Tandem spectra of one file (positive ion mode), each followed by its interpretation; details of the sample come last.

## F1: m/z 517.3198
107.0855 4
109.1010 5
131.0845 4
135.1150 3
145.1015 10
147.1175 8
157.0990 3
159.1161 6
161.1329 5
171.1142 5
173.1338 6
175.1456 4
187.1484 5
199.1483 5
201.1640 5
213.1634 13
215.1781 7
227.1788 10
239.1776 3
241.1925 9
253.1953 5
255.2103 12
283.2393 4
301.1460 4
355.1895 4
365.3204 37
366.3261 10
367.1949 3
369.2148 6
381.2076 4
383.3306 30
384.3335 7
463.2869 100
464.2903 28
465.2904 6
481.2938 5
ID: Likely formula C27H48O7S ([M+H]+, ion C27H49O7S+). Estimated probability 0.89. Elutes at 315 s.
Structure candidates for C27H48O7S [M+H]+, most likely first: CC(CCCC(C)C1CCC2C3C(O)CC4CC(O)CCC4(C)C3CC(O)C12C)COS(=O)(=O)O (in silico): 13%; other: 87%
Assigned peaks: 109.1010 C8H13+; 131.0845 C10H11+; 145.1015 C11H13+; 147.1175 C11H15+; 159.1161 C12H15+; 161.1329 C12H17+; 187.1484 C14H19+; 199.1483 C15H19+; 201.1640 C15H21+; 213.1634 C16H21+; 227.1788 C17H23+; 253.1953 C19H25+; 255.2103 C19H27+; 463.2869 C27H43O4S+ loss of 3 H2O

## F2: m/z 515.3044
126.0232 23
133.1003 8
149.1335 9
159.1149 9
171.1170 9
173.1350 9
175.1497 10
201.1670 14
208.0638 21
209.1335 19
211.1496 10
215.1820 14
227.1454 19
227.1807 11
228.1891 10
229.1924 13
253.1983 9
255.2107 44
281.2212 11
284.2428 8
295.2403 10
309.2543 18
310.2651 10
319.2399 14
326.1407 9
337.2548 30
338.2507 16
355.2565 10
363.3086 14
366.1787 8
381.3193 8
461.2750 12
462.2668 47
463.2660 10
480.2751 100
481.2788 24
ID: Best ion formula, uncertain: C27H47O7S+. Elutes at 261 s.

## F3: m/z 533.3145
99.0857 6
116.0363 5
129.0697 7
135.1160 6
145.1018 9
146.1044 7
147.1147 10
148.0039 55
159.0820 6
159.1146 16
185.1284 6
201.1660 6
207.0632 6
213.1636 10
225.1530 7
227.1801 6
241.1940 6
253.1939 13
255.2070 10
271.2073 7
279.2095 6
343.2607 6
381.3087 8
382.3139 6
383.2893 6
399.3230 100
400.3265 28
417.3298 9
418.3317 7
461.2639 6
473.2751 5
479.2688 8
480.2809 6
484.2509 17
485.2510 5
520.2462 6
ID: The ion is C27H49O8S+. Some main peaks are unassigned, so the spectrum may be mixed. Elutes at 282 s.

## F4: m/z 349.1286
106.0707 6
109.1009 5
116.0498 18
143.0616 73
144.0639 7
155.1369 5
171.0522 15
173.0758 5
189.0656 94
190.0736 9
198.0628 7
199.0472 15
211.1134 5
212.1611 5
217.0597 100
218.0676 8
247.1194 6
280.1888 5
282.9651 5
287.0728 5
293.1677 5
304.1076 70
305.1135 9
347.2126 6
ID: Mass differences fit CH3NO to 304.1076. Low-mass fragments fit 116.0498 C8H6N+, 109.1009 C8H13+. Elutes at 255 s.

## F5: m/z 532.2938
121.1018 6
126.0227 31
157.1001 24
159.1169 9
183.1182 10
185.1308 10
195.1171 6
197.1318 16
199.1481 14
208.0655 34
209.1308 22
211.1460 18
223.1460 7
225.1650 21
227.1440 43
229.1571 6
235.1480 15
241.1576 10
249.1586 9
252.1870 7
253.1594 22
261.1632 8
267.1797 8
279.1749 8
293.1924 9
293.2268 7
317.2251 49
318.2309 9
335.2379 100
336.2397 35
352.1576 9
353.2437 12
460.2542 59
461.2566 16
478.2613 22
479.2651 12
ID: Likely formula C26H45NO8S ([M+H]+, ion C26H46NO8S+). Elutes at 210 s.

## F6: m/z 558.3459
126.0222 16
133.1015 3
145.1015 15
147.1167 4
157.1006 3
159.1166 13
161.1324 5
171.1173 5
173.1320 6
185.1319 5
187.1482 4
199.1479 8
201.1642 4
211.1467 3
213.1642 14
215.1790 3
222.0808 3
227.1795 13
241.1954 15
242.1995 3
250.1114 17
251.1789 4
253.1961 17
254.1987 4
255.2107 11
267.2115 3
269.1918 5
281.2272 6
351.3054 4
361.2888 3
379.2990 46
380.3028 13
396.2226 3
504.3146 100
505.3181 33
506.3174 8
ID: Tentatively CC(CCCC(C)C1CCC2C3C(O)CC4CC(O)CCC4(C)C3CC(O)C12C)C(=O)NCCS(=O)(=O)O or a related isomer (C29H51NO7S, [M+H]+). Likely class: Steroids and steroid derivatives. Estimated probability 0.52. Elutes at 286 s.
Structure candidates for C29H51NO7S [M+H]+, most likely first: CC(CCCC(C)C1CCC2C3C(O)CC4CC(O)CCC4(C)C3CC(O)C12C)C(=O)NCCS(=O)(=O)O: 27%; CC(CCCC(C)C1C(O)CC2C3C(O)CC4CC(O)CCC4(C)C3CCC21C)C(=O)NCCS(=O)(=O)O (in silico): 6%; CC(CCCC(C)C1CCC2C3C(O)CC4CC(O)CC(O)C4(C)C3CCC12C)C(=O)NCCS(=O)(=O)O: 5%; other: 62%
Assigned peaks: 126.0222 C2H8NO3S+; 145.1015 C11H13+; 159.1166 C12H15+; 161.1324 C12H17+; 171.1173 C13H15+; 173.1320 C13H17+; 185.1319 C14H17+; 199.1479 C15H19+; 201.1642 C15H21+; 213.1642 C16H21+; 227.1795 C17H23+; 241.1954 C18H25+; 250.1114 C10H20NO4S+; 251.1789 C19H23+; 255.2107 C19H27+; 281.2272 C21H29+; 351.3054 C26H39+; 379.2990 C27H39O+; 504.3146 C29H46NO4S+ loss of 3 H2O

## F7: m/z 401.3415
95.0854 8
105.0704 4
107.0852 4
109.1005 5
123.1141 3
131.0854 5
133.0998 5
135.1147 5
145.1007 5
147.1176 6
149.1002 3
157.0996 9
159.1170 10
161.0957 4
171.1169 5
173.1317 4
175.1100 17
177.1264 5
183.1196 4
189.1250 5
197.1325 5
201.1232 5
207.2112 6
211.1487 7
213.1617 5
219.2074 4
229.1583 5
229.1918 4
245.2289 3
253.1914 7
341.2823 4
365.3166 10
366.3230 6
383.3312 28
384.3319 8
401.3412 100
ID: The ion is C27H45O2+. Elutes at 477 s.

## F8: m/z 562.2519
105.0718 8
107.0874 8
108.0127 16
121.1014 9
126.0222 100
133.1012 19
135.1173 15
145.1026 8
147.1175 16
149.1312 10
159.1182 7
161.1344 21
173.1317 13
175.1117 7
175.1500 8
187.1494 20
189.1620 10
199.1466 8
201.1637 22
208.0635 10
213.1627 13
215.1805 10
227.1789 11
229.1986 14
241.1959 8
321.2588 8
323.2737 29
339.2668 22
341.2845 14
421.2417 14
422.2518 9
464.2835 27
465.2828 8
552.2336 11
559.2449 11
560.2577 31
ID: Likely formula C26H45NO9S2 ([M+H-H2O]+, ion C26H44NO8S2+). Likely class: Steroids and steroid derivatives. A better scan would help confirm this. Estimated probability 0.85. Elutes at 246 s.
Structure candidates for C26H45NO9S2 [M+H-H2O]+, most likely first: Taurochenodeoxycholic acid 3-sulfate, CC(CCC(=O)NCCS(=O)(=O)O)C1CCC2C3C(O)CC4CC(OS(=O)(=O)O)CCC4(C)C3CCC12C: 29%; Taurochenodeoxycholic acid 7-sulfate, CC(CCC(=O)NCCS(=O)(=O)O)C1CCC2C3C(OS(=O)(=O)O)CC4CC(O)CCC4(C)C3CCC12C: 3%; other: 68%
Assigned peaks: 121.1014 C9H13+; 126.0222 C2H8NO3S+; 133.1012 C10H13+; 135.1173 C10H15+; 147.1175 C11H15+; 173.1317 C13H17+; 175.1117 C12H15O+; 201.1637 C15H21+; 208.0635 C7H14NO4S+; 213.1627 C16H21+; 227.1789 C17H23+; 229.1986 C14H29S+; 241.1959 C18H25+; 321.2588 C24H33+; 323.2737 C24H35+; 339.2668 C24H35O+; 341.2845 C24H37O+; 421.2417 C24H37O4S+; 464.2835 C26H42NO4S+ loss of H2O4S; 465.2828 C26H41O7+ loss of H3NOS2

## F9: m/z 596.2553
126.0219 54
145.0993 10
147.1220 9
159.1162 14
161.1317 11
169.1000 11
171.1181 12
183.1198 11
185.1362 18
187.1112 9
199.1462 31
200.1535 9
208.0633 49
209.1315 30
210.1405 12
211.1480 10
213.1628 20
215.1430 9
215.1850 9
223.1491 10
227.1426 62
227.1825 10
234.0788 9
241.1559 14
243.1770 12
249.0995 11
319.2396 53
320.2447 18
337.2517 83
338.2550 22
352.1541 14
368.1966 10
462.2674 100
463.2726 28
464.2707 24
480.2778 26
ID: The ion is C26H46NO10S2+. Likely class: Steroids and steroid derivatives. Estimated probability 0.97. Elutes at 227 s.
Assigned peaks: 126.0219 C2H8NO3S+; 159.1162 C12H15+; 161.1317 C12H17+; 183.1198 C11H19S+; 185.1362 C11H21S+; 187.1112 C13H15O+; 208.0633 C7H14NO4S+; 209.1315 C16H17+; 210.1405 C16H18+•; 211.1480 C16H19+; 213.1628 C16H21+; 215.1430 C15H19O+; 227.1426 C16H19O+; 227.1825 C14H27S+; 234.0788 C9H16NO4S+; 243.1770 C14H27OS+; 249.0995 C13H15NO4+•; 337.2517 C24H33O+; 368.1966 C23H28O4+•

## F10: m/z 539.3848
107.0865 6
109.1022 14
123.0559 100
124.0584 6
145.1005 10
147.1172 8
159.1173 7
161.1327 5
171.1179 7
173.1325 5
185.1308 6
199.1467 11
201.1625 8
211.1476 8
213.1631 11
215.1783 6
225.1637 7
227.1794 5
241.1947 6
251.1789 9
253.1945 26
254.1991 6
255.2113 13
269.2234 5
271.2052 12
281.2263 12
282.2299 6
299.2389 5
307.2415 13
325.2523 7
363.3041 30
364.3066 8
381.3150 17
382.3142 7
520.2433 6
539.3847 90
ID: Low-mass fragments fit 173.1325 C13H17+, 159.1173 C12H15+, 147.1172 C11H15+, 145.1005 C11H13+. Elutes at 276 s.

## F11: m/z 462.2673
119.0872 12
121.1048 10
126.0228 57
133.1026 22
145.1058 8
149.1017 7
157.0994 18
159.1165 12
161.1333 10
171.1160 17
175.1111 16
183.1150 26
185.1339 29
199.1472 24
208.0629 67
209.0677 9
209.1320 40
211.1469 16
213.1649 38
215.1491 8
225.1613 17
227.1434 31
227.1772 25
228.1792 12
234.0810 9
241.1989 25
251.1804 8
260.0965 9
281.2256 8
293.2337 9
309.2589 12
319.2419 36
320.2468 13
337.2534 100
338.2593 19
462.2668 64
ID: Best ion formula, uncertain: C26H40NO4S+. Estimated probability 0.64. Elutes at 232 s.
Assigned peaks: 126.0228 C2H8NO3S+; 159.1165 C12H15+; 161.1333 C12H17+; 171.1160 C13H15+; 175.1111 C12H15O+; 199.1472 C15H19+; 208.0629 C7H14NO4S+; 209.1320 C16H17+; 227.1434 C16H19O+; 241.1989 C15H29S+; 251.1804 C19H23+; 281.2256 C21H29+; 319.2419 C24H31+; 337.2534 C24H33O+; 462.2668 precursor

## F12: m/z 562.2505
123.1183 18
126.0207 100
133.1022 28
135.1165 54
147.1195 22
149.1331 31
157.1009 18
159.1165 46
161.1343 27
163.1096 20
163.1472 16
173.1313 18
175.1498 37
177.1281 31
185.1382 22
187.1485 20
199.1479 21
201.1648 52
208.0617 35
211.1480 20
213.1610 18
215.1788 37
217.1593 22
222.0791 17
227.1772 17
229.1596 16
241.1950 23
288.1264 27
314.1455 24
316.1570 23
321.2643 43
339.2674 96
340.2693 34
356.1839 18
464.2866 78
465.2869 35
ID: The ion is C26H44NO8S2+. Likely class: Steroids and steroid derivatives. Estimated probability 1.00. Elutes at 245 s.
Assigned peaks: 135.1165 C10H15+; 147.1195 C8H19S+; 149.1331 C11H17+; 157.1009 C12H13+; 159.1165 C12H15+; 163.1472 C12H19+; 177.1281 C12H17O+; 187.1485 C14H19+; 199.1479 C15H19+; 211.1480 C16H19+; 215.1788 C16H23+; 217.1593 C15H21O+; 222.0791 C8H16NO4S+; 229.1596 C16H21O+; 241.1950 C18H25+; 288.1264 C13H22NO4S+; 314.1455 C12H28NO4S2+; 316.1570 C15H26NO4S+; 321.2643 C17H37O5+; 339.2674 C24H35O+

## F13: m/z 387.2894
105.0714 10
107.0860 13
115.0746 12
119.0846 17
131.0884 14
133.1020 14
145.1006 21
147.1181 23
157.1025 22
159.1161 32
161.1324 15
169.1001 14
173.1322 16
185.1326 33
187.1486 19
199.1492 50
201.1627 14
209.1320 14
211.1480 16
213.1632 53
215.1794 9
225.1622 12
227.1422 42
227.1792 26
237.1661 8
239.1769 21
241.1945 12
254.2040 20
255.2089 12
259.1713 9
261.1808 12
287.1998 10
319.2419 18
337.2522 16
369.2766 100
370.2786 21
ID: The ion is C25H39O3+. Likely class: Steroids and steroid derivatives. Estimated probability 1.00. Elutes at 334 s.
Assigned peaks: 107.0860 C8H11+; 115.0746 C6H11O2+; 119.0846 C9H11+; 133.1020 C10H13+; 145.1006 C11H13+; 159.1161 C12H15+; 161.1324 C12H17+; 173.1322 C13H17+; 185.1326 C14H17+; 187.1486 C14H19+; 201.1627 C15H21+; 209.1320 C16H17+; 211.1480 C16H19+; 213.1632 C16H21+; 215.1794 C16H23+; 227.1422 C16H19O+; 227.1792 C17H23+; 241.1945 C18H25+; 287.1998 C19H27O2+; 319.2419 C24H31+ loss of CH8O3; 337.2522 C24H33O+ loss of CH6O2

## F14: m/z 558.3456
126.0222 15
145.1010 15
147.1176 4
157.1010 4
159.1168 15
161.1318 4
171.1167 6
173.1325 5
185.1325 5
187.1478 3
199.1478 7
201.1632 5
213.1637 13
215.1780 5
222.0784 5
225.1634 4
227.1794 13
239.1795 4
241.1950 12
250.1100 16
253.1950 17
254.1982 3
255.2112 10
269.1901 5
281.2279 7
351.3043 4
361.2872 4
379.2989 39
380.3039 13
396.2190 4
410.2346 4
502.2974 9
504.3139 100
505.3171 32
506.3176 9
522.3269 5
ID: Tentatively CC(CCCC(C)C1CCC2C3C(O)CC4CC(O)CCC4(C)C3CC(O)C12C)C(=O)NCCS(=O)(=O)O or a related isomer (C29H51NO7S, [M+H]+). Estimated probability 0.51. Elutes at 287 s.
Structure candidates for C29H51NO7S [M+H]+, most likely first: CC(CCCC(C)C1CCC2C3C(O)CC4CC(O)CCC4(C)C3CC(O)C12C)C(=O)NCCS(=O)(=O)O: 27%; CC(CCCC(C)C1C(O)CC2C3C(O)CC4CC(O)CCC4(C)C3CCC21C)C(=O)NCCS(=O)(=O)O (in silico): 6%; CC(CCCC(C)C1CCC2C3C(O)CC4CC(O)CC(O)C4(C)C3CCC12C)C(=O)NCCS(=O)(=O)O: 5%; other: 62%
Assigned peaks: 126.0222 C2H8NO3S+; 145.1010 C11H13+; 157.1010 C12H13+; 159.1168 C12H15+; 171.1167 C13H15+; 173.1325 C13H17+; 185.1325 C14H17+; 199.1478 C15H19+; 201.1632 C15H21+; 213.1637 C16H21+; 222.0784 C8H16NO4S+; 227.1794 C17H23+; 241.1950 C18H25+; 250.1100 C10H20NO4S+; 253.1950 C19H25+; 255.2112 C19H27+; 269.1901 C19H25O+; 379.2989 C27H39O+; 504.3139 C29H46NO4S+ loss of 3 H2O

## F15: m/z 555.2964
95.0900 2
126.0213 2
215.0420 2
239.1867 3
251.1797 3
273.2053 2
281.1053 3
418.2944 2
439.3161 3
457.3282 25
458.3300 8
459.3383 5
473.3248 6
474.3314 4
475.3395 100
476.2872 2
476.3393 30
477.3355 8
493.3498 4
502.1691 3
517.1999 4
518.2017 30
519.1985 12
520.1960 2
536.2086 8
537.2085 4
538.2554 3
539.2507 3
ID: Tentatively CC(CCCC(C)(O)COS(=O)(=O)O)C1CCC2C3C(O)CC4CC(O)CCC4(C)C3CC(O)C12C or a related isomer (C27H48O8S, [M+Na]+). Likely class: Steroids and steroid derivatives. A better scan would help confirm this. Estimated probability 0.67. Elutes at 279 s.
Assigned peaks: 457.3282 C27H46NaO4+ loss of H2O4S; 473.3248 C27H46NaO5+ loss of H2O3S; 475.3395 C27H48NaO5+ loss of SO3

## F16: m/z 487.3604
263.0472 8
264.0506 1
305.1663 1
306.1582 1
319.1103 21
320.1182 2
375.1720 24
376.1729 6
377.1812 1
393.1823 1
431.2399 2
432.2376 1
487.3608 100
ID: Best ion formula, uncertain: C25H52NaO7+. Another ion of the same compound would help confirm this. Elutes at 409 s.

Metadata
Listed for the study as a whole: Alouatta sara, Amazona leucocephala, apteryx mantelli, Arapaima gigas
Mass spectrometer: maXis
Order: accipitriformes
Method: positive ESI, C18, maXis qTOF
Material: gall bladder
Extract: methanol (100%)
Dataset: BileAcid - AnimalExtracts 88 positive
